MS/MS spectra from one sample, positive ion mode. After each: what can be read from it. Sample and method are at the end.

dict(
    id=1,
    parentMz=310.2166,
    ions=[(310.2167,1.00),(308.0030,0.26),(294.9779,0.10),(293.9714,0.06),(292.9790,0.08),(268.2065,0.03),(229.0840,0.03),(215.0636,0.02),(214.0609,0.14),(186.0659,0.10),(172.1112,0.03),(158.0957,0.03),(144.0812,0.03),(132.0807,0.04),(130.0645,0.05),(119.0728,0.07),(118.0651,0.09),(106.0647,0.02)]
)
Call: Precursor loses C2H2O to 268.2065. Small ions: 144.0812 C10H10N+, 132.0807 C9H10N+, 118.0651 C8H8N+, 106.0647 C7H8N+. No confident formula. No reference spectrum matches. Observed at 452 s.

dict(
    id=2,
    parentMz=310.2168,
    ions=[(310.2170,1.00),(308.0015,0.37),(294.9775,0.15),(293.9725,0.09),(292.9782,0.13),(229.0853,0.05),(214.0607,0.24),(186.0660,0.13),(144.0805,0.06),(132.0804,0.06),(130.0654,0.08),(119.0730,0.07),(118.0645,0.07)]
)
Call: Small ions: 144.0805 C10H10N+, 132.0804 C9H10N+, 130.0654 C9H8N+. No confident formula. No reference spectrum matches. Observed at 455 s.

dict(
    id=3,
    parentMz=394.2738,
    ions=[(394.2743,1.00,"C26H36NO2+ precursor"),(326.2130,0.03,"C21H28NO2+ loss of C5H8"),(260.1646,0.02,"C16H22NO2+ loss of C10H14"),(157.1015,0.03,"C12H13+"),(145.1010,0.02,"C11H13+"),(143.0858,0.03,"C11H11+"),(134.0968,0.02,"C9H12N+"),(132.0818,0.03,"C9H10N+"),(131.0852,0.04,"C10H11+"),(129.0694,0.03,"C10H9+"),(119.0854,0.07,"C9H11+"),(117.0703,0.05,"C9H9+"),(107.0859,0.02,"C8H11+"),(105.0697,0.05,"C8H9+"),(93.0702,0.04,"C7H9+"),(91.0546,0.17,"C7H7+"),(81.0703,0.02,"C6H9+"),(79.0552,0.02,"C6H7+")]
)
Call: Best ion formula, uncertain: C26H36NO2+. Estimated probability 0.59. Observed at 463 s.
Candidates, with the chance of each: CN1C(=O)C=CC2(C)C3CCC4(C)C(c5ccc(CO)cc5)CCC4C3CCC12 as [M+H]+ 10%; CC12CCC(O)CC1=CCC1C2CCC2(C)C(C(=O)C[n+]3ccccc3)CCC12 as [M]+ 5%; none of these 85%

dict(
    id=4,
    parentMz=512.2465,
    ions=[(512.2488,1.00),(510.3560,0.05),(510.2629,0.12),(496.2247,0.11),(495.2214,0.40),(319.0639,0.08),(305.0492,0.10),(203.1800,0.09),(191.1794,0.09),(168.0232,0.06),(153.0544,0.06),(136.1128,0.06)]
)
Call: Precursor loses NH3 to 495.2214. Small ions: 136.1128 C9H14N+. No confident formula. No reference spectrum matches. Observed at 464 s.

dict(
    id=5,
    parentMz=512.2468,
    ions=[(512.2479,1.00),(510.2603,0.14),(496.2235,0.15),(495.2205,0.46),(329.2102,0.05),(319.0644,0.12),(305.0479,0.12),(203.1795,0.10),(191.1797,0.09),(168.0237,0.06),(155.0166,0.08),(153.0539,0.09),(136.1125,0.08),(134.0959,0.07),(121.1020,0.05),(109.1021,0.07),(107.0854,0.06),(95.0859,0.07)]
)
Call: Precursor loses NH3 to 495.2205. Small ions: 136.1125 C9H14N+, 134.0959 C9H12N+, 121.1020 C9H13+, 109.1021 C8H13+, 107.0854 C8H11+, 95.0859 C7H11+. No confident formula. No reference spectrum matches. Observed at 467 s.

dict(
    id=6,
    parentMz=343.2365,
    ions=[(343.2352,0.14,"C21H31N2O2+ precursor"),(191.1795,0.18),(152.0529,0.08),(151.0497,1.00,"C7H7N2O2+ loss of C14H24"),(135.1168,0.04,"C10H15+"),(124.0395,0.04,"C6H6NO2+")]
)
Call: Ion C21H31N2O2+, likely [M+H]+ of C21H30N2O2; structure open. Estimated probability 0.72. Observed at 474 s.
Candidates for C21H30N2O2 [M+H]+, with the chance of each: C=C1CCCC2C1(C)CCC(C)C2(C)CC1=C(N)C(=O)C=C(N)C1=O 29%; none of these 71%

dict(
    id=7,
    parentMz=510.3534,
    ions=[(510.3539,0.75,"C30H49NNaO4+ precursor"),(508.2378,0.06),(319.0635,0.06),(305.0485,0.05),(170.1171,0.05,"C9H16NO2+"),(101.1155,0.06),(100.1124,1.00,"C6H14N+")]
)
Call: Best ion formula, uncertain: C30H49NNaO4+. This ion alone may not settle the call. Estimated probability 0.76. Observed at 474 s.

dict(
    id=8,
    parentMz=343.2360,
    ions=[(343.2349,0.14,"C21H31N2O2+ precursor"),(191.1796,0.18),(153.0642,0.04),(152.0528,0.07),(151.0497,1.00,"C7H7N2O2+ loss of C14H24")]
)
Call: Ion C21H31N2O2+, likely [M+H]+ of C21H30N2O2; structure open. Estimated probability 0.72. Observed at 475 s.
Candidates for C21H30N2O2 [M+H]+, with the chance of each: C=C1CCCC2C1(C)CCC(C)C2(C)CC1=C(N)C(=O)C=C(N)C1=O 29%; none of these 71%

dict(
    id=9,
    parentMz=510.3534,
    ions=[(510.3541,0.72,"C30H49NNaO4+ precursor"),(508.2384,0.05),(319.0632,0.04),(170.1175,0.04,"C9H16NO2+"),(101.1157,0.06),(100.1124,1.00,"C6H14N+")]
)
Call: Best ion formula, uncertain: C30H49NNaO4+. This ion alone may not settle the call. Estimated probability 0.82. Observed at 475 s.

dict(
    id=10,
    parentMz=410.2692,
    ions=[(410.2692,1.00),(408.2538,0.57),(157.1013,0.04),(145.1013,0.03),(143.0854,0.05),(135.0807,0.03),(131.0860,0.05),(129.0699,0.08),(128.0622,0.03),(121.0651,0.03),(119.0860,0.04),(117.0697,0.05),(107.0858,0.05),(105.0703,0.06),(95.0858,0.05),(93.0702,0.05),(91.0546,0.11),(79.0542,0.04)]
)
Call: Best ion formula, uncertain: C26H36NO3+. Observed at 490 s.

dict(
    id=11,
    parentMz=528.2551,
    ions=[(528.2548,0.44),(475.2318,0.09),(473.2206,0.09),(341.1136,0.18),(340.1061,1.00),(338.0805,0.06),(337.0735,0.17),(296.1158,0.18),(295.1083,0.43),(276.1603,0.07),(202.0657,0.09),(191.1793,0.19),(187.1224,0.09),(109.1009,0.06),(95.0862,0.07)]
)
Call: Small ions: 109.1009 C8H13+, 95.0862 C7H11+. No confident formula. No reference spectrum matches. Observed at 491 s.

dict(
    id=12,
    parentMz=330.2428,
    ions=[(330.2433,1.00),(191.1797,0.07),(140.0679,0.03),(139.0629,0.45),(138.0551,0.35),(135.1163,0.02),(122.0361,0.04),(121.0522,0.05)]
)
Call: Ranked ion formulas (unconfirmed): C21H32NO2+ 0.86. Top candidate: [M+H]+ of C21H31NO2. Assuming C21H32NO2+: assigned ions: 138.0551 C7H8NO2+, 135.1163 C10H15+. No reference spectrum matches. Observed at 493 s.

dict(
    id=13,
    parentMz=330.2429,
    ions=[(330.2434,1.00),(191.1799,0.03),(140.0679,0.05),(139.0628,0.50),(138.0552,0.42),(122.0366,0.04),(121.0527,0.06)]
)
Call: Ranked ion formulas (unconfirmed): C21H32NO2+ 0.78. Top candidate: [M+H]+ of C21H31NO2. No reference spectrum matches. Observed at 494 s.

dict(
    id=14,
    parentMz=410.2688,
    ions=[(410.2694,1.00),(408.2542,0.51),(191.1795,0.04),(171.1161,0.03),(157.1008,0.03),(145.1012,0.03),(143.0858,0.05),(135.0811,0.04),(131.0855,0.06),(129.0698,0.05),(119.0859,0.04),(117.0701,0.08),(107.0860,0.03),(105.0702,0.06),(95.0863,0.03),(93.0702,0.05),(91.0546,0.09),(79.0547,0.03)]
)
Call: Best ion formula, uncertain: C26H36NO3+. Observed at 495 s.

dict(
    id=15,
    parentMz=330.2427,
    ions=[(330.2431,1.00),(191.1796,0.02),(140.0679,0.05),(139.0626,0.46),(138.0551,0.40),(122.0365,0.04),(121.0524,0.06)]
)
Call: Ranked ion formulas (unconfirmed): C21H32NO2+ 0.84. Top candidate: [M+H]+ of C21H31NO2. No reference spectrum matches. Observed at 496 s.

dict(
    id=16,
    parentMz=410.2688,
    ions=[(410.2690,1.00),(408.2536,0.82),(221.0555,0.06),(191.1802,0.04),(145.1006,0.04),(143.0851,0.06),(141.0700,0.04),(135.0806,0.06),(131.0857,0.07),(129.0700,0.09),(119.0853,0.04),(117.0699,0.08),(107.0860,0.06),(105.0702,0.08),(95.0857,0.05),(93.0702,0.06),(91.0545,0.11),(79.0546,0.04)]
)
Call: Best ion formula, uncertain: C26H36NO3+. Observed at 497 s.

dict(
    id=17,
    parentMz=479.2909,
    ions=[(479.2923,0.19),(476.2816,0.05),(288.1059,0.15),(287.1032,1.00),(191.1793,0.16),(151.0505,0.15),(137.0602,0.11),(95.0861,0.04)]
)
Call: Ranked ion formulas (unconfirmed): C29H39N2O4+ 0.21. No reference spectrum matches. Observed at 498 s.

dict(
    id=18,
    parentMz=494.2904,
    ions=[(494.2910,1.00,"C30H40NO5+ precursor"),(492.2506,0.10),(359.2425,0.07),(358.2382,0.26,"C22H32NO3+ loss of C8H8O2"),(343.2275,0.05,"C22H31O3+ loss of C8H9NO2"),(303.1088,0.03),(302.1034,0.05,"C16H16NO5+ loss of C14H24"),(301.1181,0.05),(192.1828,0.04),(191.1796,0.23),(168.0656,0.18,"C8H10NO3+"),(166.0502,0.14,"C8H8NO3+"),(151.0393,0.06,"C8H7O3+"),(137.0600,0.32,"C8H9O2+"),(135.1172,0.04,"C10H15+"),(121.1014,0.03,"C9H13+"),(109.1010,0.04,"C8H13+"),(95.0857,0.03,"C7H11+")]
)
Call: Ion C30H40NO5+, likely [M+H]+ of C30H39NO5; structure open. Estimated probability 0.89. Observed at 498 s.

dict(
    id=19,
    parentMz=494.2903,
    ions=[(494.2909,1.00,"C30H40NO5+ precursor"),(492.2509,0.08),(359.2414,0.10),(358.2380,0.38,"C22H32NO3+ loss of C8H8O2"),(303.1091,0.04),(302.1037,0.05,"C16H16NO5+ loss of C14H24"),(301.1191,0.09),(192.1824,0.03),(191.1794,0.24),(168.0656,0.28,"C8H10NO3+"),(167.0564,0.03),(166.0501,0.20,"C8H8NO3+"),(138.0628,0.03),(137.0597,0.44,"C8H9O2+"),(135.1170,0.05,"C10H15+"),(121.1009,0.03,"C9H13+"),(119.0493,0.04,"C8H7O+"),(109.1014,0.03,"C8H13+")]
)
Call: Ion C30H40NO5+, likely [M+H]+ of C30H39NO5; structure open. Estimated probability 0.89. Observed at 501 s.

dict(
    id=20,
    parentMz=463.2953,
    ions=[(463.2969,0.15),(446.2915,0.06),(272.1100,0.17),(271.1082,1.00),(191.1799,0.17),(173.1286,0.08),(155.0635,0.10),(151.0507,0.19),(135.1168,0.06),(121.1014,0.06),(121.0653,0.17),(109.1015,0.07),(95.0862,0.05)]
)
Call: Small ions: 135.1168 C10H15+, 121.1014 C9H13+, 121.0653 C8H9O+, 109.1015 C8H13+. No confident formula. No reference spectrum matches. Observed at 504 s.

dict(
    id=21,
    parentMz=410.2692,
    ions=[(410.2690,1.00,"C26H36NO3+ precursor"),(408.2532,0.05),(222.0630,0.04),(221.0562,0.08),(217.0613,0.09),(191.1795,0.04),(185.1330,0.04,"C14H17+"),(157.1011,0.04,"C12H13+"),(145.1010,0.04,"C11H13+"),(143.0856,0.06,"C11H11+"),(131.0855,0.07,"C10H11+"),(129.0699,0.07,"C10H9+"),(119.0856,0.07,"C9H11+"),(117.0696,0.06,"C9H9+"),(105.0702,0.06,"C8H9+"),(95.0856,0.08,"C7H11+"),(93.0699,0.06,"C7H9+"),(91.0548,0.11,"C7H7+")]
)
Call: Ion C26H36NO3+, likely [M+H]+ of C26H35NO3; structure open. Estimated probability 0.72. Observed at 504 s.

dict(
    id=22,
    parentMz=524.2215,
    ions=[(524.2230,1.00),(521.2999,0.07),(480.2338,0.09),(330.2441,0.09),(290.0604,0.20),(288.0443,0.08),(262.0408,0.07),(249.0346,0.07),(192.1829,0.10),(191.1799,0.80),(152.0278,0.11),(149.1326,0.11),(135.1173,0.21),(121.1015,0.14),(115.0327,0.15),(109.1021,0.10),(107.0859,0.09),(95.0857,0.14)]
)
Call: Precursor loses CO2 to 480.2338. Small ions: 149.1326 C11H17+, 135.1173 C10H15+, 121.1015 C9H13+, 109.1021 C8H13+, 107.0859 C8H11+, 95.0857 C7H11+. No confident formula. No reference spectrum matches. Observed at 512 s.

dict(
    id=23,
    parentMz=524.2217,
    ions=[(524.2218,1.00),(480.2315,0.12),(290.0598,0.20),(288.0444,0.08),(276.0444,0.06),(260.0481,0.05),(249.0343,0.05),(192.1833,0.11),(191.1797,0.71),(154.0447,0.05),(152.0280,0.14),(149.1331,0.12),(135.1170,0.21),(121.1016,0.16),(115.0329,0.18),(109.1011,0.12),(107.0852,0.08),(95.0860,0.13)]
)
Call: Precursor loses CO2 to 480.2315. Small ions: 149.1331 C11H17+, 135.1170 C10H15+, 121.1016 C9H13+, 109.1011 C8H13+, 107.0852 C8H11+, 95.0860 C7H11+. No confident formula. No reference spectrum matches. Observed at 514 s.

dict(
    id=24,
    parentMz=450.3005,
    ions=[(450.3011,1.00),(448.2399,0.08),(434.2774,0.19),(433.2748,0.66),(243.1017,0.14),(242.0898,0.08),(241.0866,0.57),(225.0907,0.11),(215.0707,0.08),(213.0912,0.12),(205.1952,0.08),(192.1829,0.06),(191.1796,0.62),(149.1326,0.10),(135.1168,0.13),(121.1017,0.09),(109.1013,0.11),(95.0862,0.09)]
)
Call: Precursor loses NH3 to 433.2748. Ranked ion formulas (unconfirmed): C29H40NO3+ 0.80. Assuming C29H40NO3+: assigned ions: 433.2748 C29H37O3+, 243.1017 C15H15O3+, 241.0866 C15H13O3+, 225.0907 C15H13O2+, 215.0707 C13H11O3+, 213.0912 C14H13O2+, 205.1952 C15H25+, 149.1326 C11H17+, 135.1168 C10H15+, 121.1017 C9H13+, 109.1013 C8H13+, 95.0862 C7H11+. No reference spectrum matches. Observed at 514 s.

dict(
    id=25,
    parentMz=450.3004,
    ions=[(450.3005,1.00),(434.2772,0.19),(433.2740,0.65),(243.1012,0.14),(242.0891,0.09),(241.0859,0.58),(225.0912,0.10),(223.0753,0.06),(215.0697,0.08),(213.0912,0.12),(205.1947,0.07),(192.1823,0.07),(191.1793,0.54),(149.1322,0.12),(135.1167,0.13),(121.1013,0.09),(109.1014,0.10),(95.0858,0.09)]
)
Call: Precursor loses NH3 to 433.2740. Ranked ion formulas (unconfirmed): C29H40NO3+ 0.75. Assuming C29H40NO3+: assigned ions: 433.2740 C29H37O3+, 243.1012 C15H15O3+, 241.0859 C15H13O3+, 225.0912 C15H13O2+, 223.0753 C15H11O2+, 215.0697 C13H11O3+, 213.0912 C14H13O2+, 205.1947 C15H25+, 149.1322 C11H17+, 135.1167 C10H15+, 121.1013 C9H13+, 109.1014 C8H13+, 95.0858 C7H11+. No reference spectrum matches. Observed at 517 s.

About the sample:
Species: Smenospongia (sponge)
Extract: dichloromethane-methanol (1:1)
Setting: Florida Keys
Method: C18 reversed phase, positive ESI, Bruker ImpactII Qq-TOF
Material: frozen sponge tissue
Title: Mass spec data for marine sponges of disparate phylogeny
Tags: Marine sponge, Natural products
